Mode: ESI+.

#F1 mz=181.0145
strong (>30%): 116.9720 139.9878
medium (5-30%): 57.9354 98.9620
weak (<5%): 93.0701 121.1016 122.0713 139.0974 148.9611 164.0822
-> Likely inorganic or metal-containing ion. Estimated probability 0.80. It comes off at 513 s.

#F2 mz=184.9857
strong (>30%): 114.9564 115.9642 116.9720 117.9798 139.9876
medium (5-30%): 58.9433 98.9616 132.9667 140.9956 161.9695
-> Likely inorganic or metal-containing ion. Estimated probability 0.80. It comes off at 513 s.

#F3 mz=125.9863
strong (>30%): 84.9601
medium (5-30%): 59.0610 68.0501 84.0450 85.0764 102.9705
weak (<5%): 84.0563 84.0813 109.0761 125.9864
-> Likely inorganic or metal-containing ion. A better scan would help confirm this. Estimated probability 0.67. It comes off at 514 s.

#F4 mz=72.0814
strong (>30%): 55.0549 [C4H7+ (NH3 lost)] 72.0813 [C4H10N+ precursor]
medium (5-30%): 57.0580
weak (<5%): 53.0392 55.0185 56.0502 70.1489
-> Best ion formula, uncertain: C4H10N+. Estimated probability 0.87. It comes off at 516 s.

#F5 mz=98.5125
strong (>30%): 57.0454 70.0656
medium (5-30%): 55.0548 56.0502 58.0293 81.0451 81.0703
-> Unassigned. It comes off at 517 s.

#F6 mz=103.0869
strong (>30%): 56.9655 59.0610 [C2H7N2+ (C2H4O lost)] 60.0451 [C2H6NO+ (C2H5N lost)]
medium (5-30%): 61.0403 79.0184
weak (<5%): 53.9036
-> C4H11N2O+; most likely C4H10N2O as [M+H]+. No structure assigned. Estimated probability 0.84. It comes off at 518 s.
Structure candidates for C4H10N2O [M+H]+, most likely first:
- 2,5-dimethyl-1,3,4-oxadiazolidine, CC1NNC(C)O1 0.07
- N',N'-dimethylacetohydrazide, CC(=O)NN(C)C 0.04
- something else 0.89

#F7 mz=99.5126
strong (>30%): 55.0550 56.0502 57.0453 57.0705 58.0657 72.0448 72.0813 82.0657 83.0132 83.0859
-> No confident match or formula. It comes off at 519 s.

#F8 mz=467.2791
strong (>30%): 133.1009 [C10H13+] 147.0804 [C10H11O+] 149.0957 [C10H13O+]
medium (5-30%): 57.0707 [C4H9+] 69.0706 [C5H9+] 79.0547 [C6H7+] 91.0544 [C7H7+] 105.0700 [C8H9+] 137.0958 [C9H13O+] 319.1906 [C19H27O4+ (C10H12O lost)]
-> Composition C29H39O5+; not identified further. Estimated probability 0.99. It comes off at 519 s.
Structure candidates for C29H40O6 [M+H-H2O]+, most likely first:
- CCCc1ccc(C2OC(C(O)CO)C3OC(c4ccc(CCC)cc4)OC(CCC)C3O2)cc1 0.30
- something else 0.70

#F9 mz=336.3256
strong (>30%): 55.0549 [C4H7+] 67.0548 [C5H7+] 69.0704 [C5H9+] 81.0703 [C6H9+] 83.0859 [C6H11+] 95.0858 [C7H11+] 97.1015 [C7H13+] 109.1013 [C8H13+] 319.2985 [C22H39O+ (NH3 lost)] 336.3254 [C22H42NO+ precursor]
-> A weak lead: FA 22:2 amide, C22H41NO, [M+H]+. Estimated probability 0.53. It comes off at 520 s.

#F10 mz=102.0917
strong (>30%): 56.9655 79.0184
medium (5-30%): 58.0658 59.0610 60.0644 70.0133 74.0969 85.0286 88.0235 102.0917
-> Best ion formula, uncertain: C5H12NO+. Possibly formed in the source. Some main peaks are unassigned, so the spectrum may be mixed. It comes off at 521 s.

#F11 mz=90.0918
strong (>30%): 72.0813 [C4H10N+ (H2O lost)] 90.0917 [C4H12NO+ precursor]
weak (<5%): 70.0657
-> Tentatively Dimethylethanolamine, CN(C)CCO or a related isomer (C4H11NO, [M+H]+). Class: Organonitrogen compounds. Estimated probability 0.50. It comes off at 521 s.
Structure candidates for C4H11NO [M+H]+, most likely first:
- Dimethylethanolamine, CN(C)CCO 0.47
- something else 0.53

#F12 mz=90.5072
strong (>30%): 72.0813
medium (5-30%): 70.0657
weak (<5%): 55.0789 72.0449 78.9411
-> No annotation. It comes off at 522 s.

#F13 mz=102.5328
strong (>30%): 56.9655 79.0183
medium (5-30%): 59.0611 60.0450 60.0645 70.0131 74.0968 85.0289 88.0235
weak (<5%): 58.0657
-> Not annotated. It comes off at 522 s.

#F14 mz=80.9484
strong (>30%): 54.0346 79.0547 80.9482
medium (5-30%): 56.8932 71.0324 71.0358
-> Not annotated. It comes off at 523 s.

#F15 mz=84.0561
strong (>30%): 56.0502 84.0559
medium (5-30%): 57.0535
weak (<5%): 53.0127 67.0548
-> C3H6N3+; most likely C3H5N3 as [M+H]+. No structure assigned. It comes off at 523 s.

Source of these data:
Mass spectrometer: Q Exactive Plus
This injection: extract: methanol/dichloromethane/ethyl acetate/acetonitrile 1:1:1:1; state: NJ; method: C18 reverse phase, positive mode, Q Exactive Plus; material: backyard soil; setting: city
Dataset: Universtiy of Oklahoma USA soils 2019
Repository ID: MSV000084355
